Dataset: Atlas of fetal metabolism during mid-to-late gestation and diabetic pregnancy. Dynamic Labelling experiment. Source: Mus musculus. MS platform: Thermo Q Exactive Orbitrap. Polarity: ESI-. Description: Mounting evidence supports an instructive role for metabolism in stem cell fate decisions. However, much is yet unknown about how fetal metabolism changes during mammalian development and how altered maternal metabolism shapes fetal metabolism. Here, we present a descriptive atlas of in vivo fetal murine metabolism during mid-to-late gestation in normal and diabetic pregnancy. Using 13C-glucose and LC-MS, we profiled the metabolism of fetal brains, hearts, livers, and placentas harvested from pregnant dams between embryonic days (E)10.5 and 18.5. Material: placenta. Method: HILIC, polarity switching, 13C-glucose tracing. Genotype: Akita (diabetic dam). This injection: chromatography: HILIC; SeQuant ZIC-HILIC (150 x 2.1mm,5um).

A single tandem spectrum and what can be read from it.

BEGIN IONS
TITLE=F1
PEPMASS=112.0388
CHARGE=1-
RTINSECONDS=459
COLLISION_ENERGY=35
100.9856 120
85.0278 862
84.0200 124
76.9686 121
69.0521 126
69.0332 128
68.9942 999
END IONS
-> Mass differences fit HCN to 85.0278, HNCO to 69.0332.
